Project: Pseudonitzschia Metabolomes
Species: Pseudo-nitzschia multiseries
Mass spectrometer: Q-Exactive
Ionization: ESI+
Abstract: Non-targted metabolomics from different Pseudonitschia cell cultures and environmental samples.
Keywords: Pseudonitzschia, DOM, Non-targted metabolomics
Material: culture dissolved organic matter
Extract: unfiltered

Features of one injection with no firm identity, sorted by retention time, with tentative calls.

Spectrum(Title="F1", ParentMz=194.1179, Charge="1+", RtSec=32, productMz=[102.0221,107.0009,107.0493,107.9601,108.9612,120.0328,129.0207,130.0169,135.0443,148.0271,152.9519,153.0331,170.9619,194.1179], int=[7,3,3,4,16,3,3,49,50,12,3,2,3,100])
Best ion formula, uncertain: C11H16NO2+.

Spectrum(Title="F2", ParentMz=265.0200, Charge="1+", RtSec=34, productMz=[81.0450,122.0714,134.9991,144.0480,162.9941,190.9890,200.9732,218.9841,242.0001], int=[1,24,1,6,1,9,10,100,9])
Reads as inorganic or metal-containing ion. This scan alone may not settle the call. Estimated probability 0.78.

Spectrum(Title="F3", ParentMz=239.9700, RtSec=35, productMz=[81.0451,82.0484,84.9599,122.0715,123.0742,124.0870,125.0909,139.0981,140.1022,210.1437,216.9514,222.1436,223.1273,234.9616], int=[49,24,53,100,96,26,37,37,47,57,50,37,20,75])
Reads as inorganic or metal-containing ion. This scan alone may not settle the call. Estimated probability 0.78.

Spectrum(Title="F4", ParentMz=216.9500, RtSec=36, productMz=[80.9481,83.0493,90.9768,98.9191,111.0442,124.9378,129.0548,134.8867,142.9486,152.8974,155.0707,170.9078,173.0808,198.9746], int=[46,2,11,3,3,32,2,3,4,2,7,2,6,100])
Reads as inorganic or metal-containing ion. This scan alone may not settle the call. Estimated probability 0.65.

Spectrum(Title="F5", ParentMz=167.0930, Charge="1+", RtSec=40, productMz=[81.0450,84.9599,93.0701,102.9704,120.9810,121.0320,121.1014,122.0714,138.9918,139.0980,140.0820,143.9970,149.0713,167.0932], int=[21,75,2,21,16,6,2,36,2,60,6,5,2,100], annotation=["C4H5N2+ loss of C3H6N2O","","","","","","","C6H8N3+ loss of CH3NO","","C6H11N4+ loss of CO","C6H10N3O+ loss of HCN","","","C7H11N4O+ (precursor)"])
Likely formula C7H10N4O ([M+H]+, ion C7H11N4O+). This scan alone may not settle the call. Estimated probability 0.85.

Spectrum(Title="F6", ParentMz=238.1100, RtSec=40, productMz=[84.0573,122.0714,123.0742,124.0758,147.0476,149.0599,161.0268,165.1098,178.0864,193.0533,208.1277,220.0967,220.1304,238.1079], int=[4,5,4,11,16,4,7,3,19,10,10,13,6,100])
Likely formula C12H15NO4 ([M+H]+, ion C12H16NO4+).

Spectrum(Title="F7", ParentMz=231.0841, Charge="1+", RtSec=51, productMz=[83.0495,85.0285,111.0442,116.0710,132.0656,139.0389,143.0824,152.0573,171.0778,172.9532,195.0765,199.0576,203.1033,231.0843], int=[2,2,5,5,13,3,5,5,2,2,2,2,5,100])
Best ion formula, uncertain: C8H16NaO6+. The call may need more than this one scan.

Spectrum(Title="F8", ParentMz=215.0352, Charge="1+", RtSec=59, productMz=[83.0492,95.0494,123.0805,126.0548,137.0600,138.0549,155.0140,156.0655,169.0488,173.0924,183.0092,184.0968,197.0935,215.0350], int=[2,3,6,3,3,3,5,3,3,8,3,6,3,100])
Composition C7H12NaO4S+; not identified further. This scan alone may not settle the call.

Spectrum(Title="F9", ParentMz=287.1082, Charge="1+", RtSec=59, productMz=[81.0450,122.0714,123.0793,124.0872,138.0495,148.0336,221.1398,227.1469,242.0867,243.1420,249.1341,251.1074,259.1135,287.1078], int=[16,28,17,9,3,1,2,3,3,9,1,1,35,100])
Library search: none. No formula scored well. Mass differences fit CO to 259.1135. By mass alone: 122.0714 C6H8N3+, 81.0450 C4H5N2+.

Spectrum(Title="F10", ParentMz=569.2061, Charge="1+", RtSec=60, productMz=[116.0709,188.1281,231.0837,393.1382,407.1529,442.7817,569.2065], int=[1,2,11,4,62,1,100], annotation=["","","C8H16NaO6+","","C15H28NaO11+ loss of C6H10O5","","C21H38NaO16+ (precursor)"])
Best ion formula, uncertain: C21H38NaO16+. Estimated probability 0.74.
Candidates for C21H38O16 [M+Na]+, with the chance of each: COC1OC(CO)C(OC2OC(CO)C(OC3OC(CO)C(O)C(O)C3O)C(OC)C2O)C(OC)C1O (0.12) | not listed (0.88)

Spectrum(Title="F11", ParentMz=201.0733, Charge="1+", RtSec=122, productMz=[81.0701,93.0700,95.0493,109.0650,123.0808,127.0756,137.0602,141.0548,155.0705,155.9753,165.0544,177.9567,183.0650,201.0736], int=[3,3,11,10,3,17,8,3,19,5,6,3,3,100], annotation=["C6H9+ loss of CH5NaO5","C7H9+ loss of H5NaO5","C6H7O+ loss of CH7NaO4","C7H9O+ loss of H5NaO4","","C7H11O2+ loss of H3NaO3","","C7H9O3+ loss of H5NaO2","","","","","","C7H14NaO5+ (precursor)"])
Likely formula C7H14O5 ([M+Na]+, ion C7H14NaO5+). This ion alone may not settle the call. Estimated probability 0.84.

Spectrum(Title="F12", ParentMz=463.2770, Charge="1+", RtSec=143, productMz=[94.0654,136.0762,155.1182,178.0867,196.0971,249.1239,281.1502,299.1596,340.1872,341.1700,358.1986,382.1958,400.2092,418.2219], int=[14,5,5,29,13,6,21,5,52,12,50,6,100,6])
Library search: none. No formula scored well. By mass alone: 155.1182 C8H15N2O+, 136.0762 C8H10NO+, 94.0654 C6H8N+.

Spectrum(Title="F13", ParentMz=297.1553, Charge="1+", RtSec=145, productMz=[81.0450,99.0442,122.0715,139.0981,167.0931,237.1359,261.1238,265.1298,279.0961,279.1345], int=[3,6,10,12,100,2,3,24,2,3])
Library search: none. Candidate ion formulas, none certain: C13H21N4O4+, score 0.21. Mass differences fit CH4O to 265.1298. By mass alone: 167.0931 C7H11N4O+, 139.0981 C6H11N4+, 122.0715 C6H8N3+.

Spectrum(Title="F14", ParentMz=402.1891, Charge="1+", RtSec=149, productMz=[86.0966,104.1071,125.0004,141.0537,184.0736,187.0964,235.0374,321.0958,322.1264,338.1367,339.1100,349.0922,352.1530,370.1632], int=[20,92,5,2,100,5,2,2,2,13,2,2,13,43], annotation=["C5H12N+","C5H14NO+","C2H6O4P+","","C5H15NO4P+","C9H15O4+","","","","C13H25NO7P+ loss of C2H8O2","","","C14H27NO7P+ loss of CH6O2","C14H29NO8P+ loss of CH4O"])
Likely formula C15H32NO9P ([M+H]+, ion C15H33NO9P+). Estimated probability 0.89.

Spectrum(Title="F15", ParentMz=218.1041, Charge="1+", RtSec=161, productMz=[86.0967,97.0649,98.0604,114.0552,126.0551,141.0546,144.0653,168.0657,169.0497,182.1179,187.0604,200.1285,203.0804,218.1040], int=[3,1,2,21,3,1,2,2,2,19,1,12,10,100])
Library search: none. No formula scored well. By mass alone: 126.0551 C6H8NO2+, 114.0552 C5H8NO2+, 98.0604 C5H8NO+, 97.0649 C6H9O+, 86.0967 C5H12N+.

Spectrum(Title="F16", ParentMz=295.1151, Charge="1+", RtSec=180, productMz=[84.0445,120.0810,150.0777,161.1077,166.0865,167.0932,232.0977,277.1176,277.1503,278.1030,295.1187], int=[2,9,100,2,5,5,1,4,1,2,12], annotation=["","C8H10N+ loss of C3H5N5O4","C6H8N5+ loss of C5H7NO4","","","C7H11N4O+ loss of C4H4N2O3","","","","","C11H15N6O4+ (precursor)"])
Likely formula C11H14N6O4 ([M+H]+, ion C11H15N6O4+). This scan alone may not settle the call. Estimated probability 0.79.
Candidates for C11H14N6O4 [M+H]+, with the chance of each: COC(=O)C(NC(=O)Nc1ncnc2nc[nH]c12)C(C)O (in silico) (0.15) | not listed (0.85)

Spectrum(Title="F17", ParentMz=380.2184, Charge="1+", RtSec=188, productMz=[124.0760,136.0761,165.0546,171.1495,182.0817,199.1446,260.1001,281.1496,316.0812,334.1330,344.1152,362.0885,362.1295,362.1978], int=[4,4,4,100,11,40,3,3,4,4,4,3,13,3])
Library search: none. Candidate ion formulas, none certain: C19H30N3O5+, score 0.41. By mass alone: 171.1495 C9H19N2O+.

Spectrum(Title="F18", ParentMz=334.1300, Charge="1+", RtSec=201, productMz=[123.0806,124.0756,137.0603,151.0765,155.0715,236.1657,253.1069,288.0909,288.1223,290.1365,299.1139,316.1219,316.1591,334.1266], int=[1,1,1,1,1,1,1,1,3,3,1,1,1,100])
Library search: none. No formula scored well. By mass alone: 137.0603 C8H9O2+, 123.0806 C8H11O+.

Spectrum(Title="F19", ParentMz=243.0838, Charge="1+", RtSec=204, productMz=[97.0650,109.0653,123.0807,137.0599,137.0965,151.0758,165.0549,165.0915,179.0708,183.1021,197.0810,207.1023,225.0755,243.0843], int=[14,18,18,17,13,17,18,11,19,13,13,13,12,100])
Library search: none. No formula scored well. By mass alone: 97.0650 C6H9O+.

Spectrum(Title="F20", ParentMz=378.2491, Charge="1+", RtSec=208, productMz=[91.0544,123.0807,134.0969,146.0969,160.0973,190.1075,225.1362,238.1444,264.1596,282.1700,296.1856,314.1959,328.2133,346.2234], int=[13,22,8,6,6,8,8,21,100,81,70,53,6,54], annotation=["C7H7+","C8H11O+","C9H12N+","C10H12N+","C7H14NO3+","C8H16NO4+ loss of C10H20O3","","","C15H22NO3+ loss of C3H14O4","C15H24NO4+ loss of C3H12O3","C16H26NO4+ loss of C2H10O3","C16H28NO5+ loss of C2H8O2","C17H30NO5+ loss of CH6O2","C17H32NO6+ loss of CH4O"])
Best ion formula, uncertain: C18H36NO7+. Estimated probability 0.83.

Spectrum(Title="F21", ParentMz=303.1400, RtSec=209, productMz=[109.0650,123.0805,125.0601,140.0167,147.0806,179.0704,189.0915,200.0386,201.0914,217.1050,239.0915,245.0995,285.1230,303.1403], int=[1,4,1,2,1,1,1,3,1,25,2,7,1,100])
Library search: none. No formula scored well. By mass alone: 125.0601 C7H9O2+, 123.0805 C8H11O+, 109.0650 C7H9O+.

Spectrum(Title="F22", ParentMz=470.3706, Charge="1+", RtSec=210, productMz=[100.1122,182.1545,209.1646,210.1505,213.0753,227.1754,228.1116,332.9411,343.3076,361.1303,362.6727,389.1252,453.3437,470.3709], int=[24,3,17,14,2,4,3,2,4,3,2,3,12,100], annotation=["C6H14N+","C11H20NO+","C12H21N2O+","","","C12H23N2O2+","C10H16N2O4+•","","C18H39N4O2+ loss of C6H9NO2","","","","C24H45N4O4+ loss of NH3","C24H48N5O4+ (precursor)"])
Best ion formula, uncertain: C24H48N5O4+. Estimated probability 0.80.

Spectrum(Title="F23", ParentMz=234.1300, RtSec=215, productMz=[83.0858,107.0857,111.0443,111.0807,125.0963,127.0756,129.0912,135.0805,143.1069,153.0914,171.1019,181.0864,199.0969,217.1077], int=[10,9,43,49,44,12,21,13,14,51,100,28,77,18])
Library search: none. No formula scored well. By mass alone: 107.0857 C8H11+, 83.0858 C6H11+.

Spectrum(Title="F24", ParentMz=318.1913, Charge="1+", RtSec=216, productMz=[97.0653,97.1015,103.0393,115.0754,121.1015,135.1169,209.0816,211.0847,219.1030,237.1120,255.1193,265.1089,283.0808,283.1168], int=[20,86,26,100,20,22,18,18,22,24,18,24,22,22], annotation=["C6H9O+","C7H13+","C4H7O3+","C6H11O2+","C9H13+ loss of C6H15NO6","C10H15+ loss of C5H13NO6","","","","C13H17O4+ loss of C2H11NO2","","","",""])
Best ion formula, uncertain: C15H28NO6+. Estimated probability 0.57.

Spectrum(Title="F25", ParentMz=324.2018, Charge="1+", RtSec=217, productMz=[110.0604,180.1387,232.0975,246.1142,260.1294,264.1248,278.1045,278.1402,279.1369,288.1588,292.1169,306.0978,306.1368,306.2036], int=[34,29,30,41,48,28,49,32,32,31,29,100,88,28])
Best ion formula, uncertain: C14H30NO7+. This ion alone may not settle the call.

Spectrum(Title="F26", ParentMz=328.1757, Charge="1+", RtSec=218, productMz=[87.0444,89.0599,94.0654,131.0710,133.0862,164.0704,178.0866,206.0815,219.1234,224.0923,264.1219,296.1168,296.1489,310.1284], int=[10,6,10,2,4,5,45,7,5,100,2,3,54,8], annotation=["C4H7O2+","C4H9O2+","C6H8N+","","","C9H10NO2+ loss of C7H16O4","C10H12NO2+ loss of C6H14O4","","C10H19O5+ loss of C6H7NO","C11H14NO4+ loss of C5H12O2","","","C15H22NO5+ loss of CH4O",""])
Best ion formula, uncertain: C16H26NO6+. Estimated probability 0.60.

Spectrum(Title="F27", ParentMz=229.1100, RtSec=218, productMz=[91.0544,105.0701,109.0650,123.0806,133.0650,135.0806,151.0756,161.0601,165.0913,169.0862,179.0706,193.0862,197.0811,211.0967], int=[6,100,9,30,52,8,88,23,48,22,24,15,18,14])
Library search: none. Candidate ion formulas, none certain: C11H18ClN2O+, score 0.21. By mass alone: 135.0806 C9H11O+, 123.0806 C8H11O+, 109.0650 C7H9O+, 105.0701 C8H9+, 91.0544 C7H7+.

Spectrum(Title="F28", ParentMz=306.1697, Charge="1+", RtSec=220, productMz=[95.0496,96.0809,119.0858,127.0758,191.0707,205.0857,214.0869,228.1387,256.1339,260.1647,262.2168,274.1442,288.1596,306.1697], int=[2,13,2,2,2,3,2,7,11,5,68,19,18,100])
Likely formula C17H23NO4 ([M+H]+, ion C17H24NO4+).

Spectrum(Title="F29", ParentMz=347.1685, Charge="1+", RtSec=230, productMz=[93.0701,99.0440,107.0860,109.0648,125.0602,135.0808,185.0813,261.1310,265.1238,289.1259,301.1086,301.1432,329.1100,347.1687], int=[1,1,1,1,1,1,1,35,1,10,1,1,1,100], annotation=["","","","","","","","C10H22NaO6+ loss of C4H6O2","","C11H22NaO7+ loss of C3H6O","","","","C14H28NaO8+ (precursor)"])
Best ion formula, uncertain: C14H28NaO8+. This ion alone may not settle the call. Estimated probability 0.64.
